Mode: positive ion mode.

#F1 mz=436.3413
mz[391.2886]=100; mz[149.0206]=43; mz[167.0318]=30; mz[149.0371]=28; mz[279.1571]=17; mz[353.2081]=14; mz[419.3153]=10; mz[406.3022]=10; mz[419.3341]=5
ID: The ion is C26H46NO4+. This scan alone may not settle the call. RT = 443 s

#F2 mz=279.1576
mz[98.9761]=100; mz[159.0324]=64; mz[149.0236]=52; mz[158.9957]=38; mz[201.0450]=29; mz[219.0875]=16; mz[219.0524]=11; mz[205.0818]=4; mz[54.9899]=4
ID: Likely calcium adduct ion: CaC10H27N2O4+. RT = 458 s

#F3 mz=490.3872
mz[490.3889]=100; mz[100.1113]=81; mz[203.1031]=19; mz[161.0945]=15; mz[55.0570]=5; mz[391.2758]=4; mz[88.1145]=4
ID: Likely formula C30H51NO4 ([M+H]+, ion C30H52NO4+). This scan alone may not settle the call. RT = 443 s

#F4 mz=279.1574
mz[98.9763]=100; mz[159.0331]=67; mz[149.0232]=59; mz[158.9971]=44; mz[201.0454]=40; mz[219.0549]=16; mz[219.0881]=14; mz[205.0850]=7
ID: Likely calcium adduct ion: CaC10H27N2O4+. RT = 425 s

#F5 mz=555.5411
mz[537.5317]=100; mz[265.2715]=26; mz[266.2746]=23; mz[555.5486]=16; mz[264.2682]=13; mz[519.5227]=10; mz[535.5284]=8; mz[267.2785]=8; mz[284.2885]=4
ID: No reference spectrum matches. Candidate ion formulas, none certain: C34H71N2O3+ (50% of fragment height). Top candidate: [M+H]+ of C34H70N2O3. Losses from the precursor: H2O to 537.5317. RT = 430 s

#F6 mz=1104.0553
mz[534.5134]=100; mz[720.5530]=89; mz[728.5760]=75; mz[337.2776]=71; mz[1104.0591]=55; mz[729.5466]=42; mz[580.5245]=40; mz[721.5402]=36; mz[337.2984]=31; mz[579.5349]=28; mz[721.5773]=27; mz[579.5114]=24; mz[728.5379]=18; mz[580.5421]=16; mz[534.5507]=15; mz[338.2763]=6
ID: Ion formula probably C70H139N2O6+. This scan alone may not settle the call. RT = 434 s

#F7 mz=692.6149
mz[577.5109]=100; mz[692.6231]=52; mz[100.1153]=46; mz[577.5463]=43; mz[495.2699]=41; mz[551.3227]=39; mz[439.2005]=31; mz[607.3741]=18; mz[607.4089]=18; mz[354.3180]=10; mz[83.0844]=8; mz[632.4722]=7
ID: Ion formula probably C43H82NO5+. This scan alone may not settle the call. RT = 459 s

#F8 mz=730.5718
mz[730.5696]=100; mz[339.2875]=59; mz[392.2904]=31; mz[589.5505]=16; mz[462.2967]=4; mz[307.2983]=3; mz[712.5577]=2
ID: Tentatively the lipid PE O-36:2 (C41H80NO7P, [M+H]+). RT = 459 s

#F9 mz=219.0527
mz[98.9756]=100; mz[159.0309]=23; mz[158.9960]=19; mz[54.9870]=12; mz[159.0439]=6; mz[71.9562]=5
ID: Likely metal adduct ion. RT = 455 s

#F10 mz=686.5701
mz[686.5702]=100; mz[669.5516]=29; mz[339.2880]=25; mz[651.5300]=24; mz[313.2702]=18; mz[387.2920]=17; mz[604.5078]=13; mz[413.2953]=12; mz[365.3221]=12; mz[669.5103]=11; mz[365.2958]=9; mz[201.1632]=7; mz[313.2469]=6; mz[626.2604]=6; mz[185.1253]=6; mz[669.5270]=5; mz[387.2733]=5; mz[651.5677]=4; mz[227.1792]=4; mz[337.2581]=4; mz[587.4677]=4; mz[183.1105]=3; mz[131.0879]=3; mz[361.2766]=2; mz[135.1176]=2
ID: Ion formula probably C43H76NO5+. RT = 467 s

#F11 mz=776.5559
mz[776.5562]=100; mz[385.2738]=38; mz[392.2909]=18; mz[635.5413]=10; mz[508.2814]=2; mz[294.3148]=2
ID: Tentatively the lipid PE O-40:7 (C45H78NO7P, [M+H]+). RT = 430 s

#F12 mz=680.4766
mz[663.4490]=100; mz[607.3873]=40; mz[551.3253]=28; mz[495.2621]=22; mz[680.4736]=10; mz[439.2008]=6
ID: Ion formula probably C42H67NO4P+. Another ion of the same compound would help confirm this. RT = 459 s

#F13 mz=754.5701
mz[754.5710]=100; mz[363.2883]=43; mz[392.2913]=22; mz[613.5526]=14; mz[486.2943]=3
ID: Fragments: 613.5526 C41H73O3+, 392.2913 C20H43NO4P+, 363.2883 C23H39O3+. Tentatively the lipid PE O-38:4 (C43H80NO7P, [M+H]+). RT = 449 s

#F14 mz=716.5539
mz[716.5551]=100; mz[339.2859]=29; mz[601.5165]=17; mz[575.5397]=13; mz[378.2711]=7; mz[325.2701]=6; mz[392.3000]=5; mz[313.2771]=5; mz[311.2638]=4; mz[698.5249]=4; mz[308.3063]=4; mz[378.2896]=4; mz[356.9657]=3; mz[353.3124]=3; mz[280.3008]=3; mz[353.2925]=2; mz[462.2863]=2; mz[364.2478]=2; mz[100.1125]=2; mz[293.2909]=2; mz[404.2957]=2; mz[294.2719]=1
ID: Ion formula probably C40H79NO7P+. RT = 446 s

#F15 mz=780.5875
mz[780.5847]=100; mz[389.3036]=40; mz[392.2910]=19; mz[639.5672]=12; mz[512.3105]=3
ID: Tentatively the lipid PE O-40:5 (C45H82NO7P, [M+H]+). RT = 459 s

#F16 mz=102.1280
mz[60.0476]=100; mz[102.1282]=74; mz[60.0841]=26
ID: Ion formula probably C6H16N+. Some main peaks are unassigned, so the spectrum may be mixed. RT = 425 s

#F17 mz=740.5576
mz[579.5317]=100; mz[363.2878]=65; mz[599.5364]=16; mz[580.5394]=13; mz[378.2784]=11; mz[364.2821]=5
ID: Likely formula C42H78NO7P ([M+H]+, ion C42H79NO7P+). RT = 433 s

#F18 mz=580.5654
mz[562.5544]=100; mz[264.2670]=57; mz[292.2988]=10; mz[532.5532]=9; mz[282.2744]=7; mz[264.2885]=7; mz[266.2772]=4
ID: Tentatively the lipid Cer 37:1;O2 (C37H73NO3, [M+H]+). RT = 466 s

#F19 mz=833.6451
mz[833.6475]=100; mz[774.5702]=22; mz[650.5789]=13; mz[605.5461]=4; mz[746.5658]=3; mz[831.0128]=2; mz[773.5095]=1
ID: The ion is C47H91N2NaO6P+. RT = 439 s

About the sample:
Sample origin: Homo sapiens
Material: plasma
Data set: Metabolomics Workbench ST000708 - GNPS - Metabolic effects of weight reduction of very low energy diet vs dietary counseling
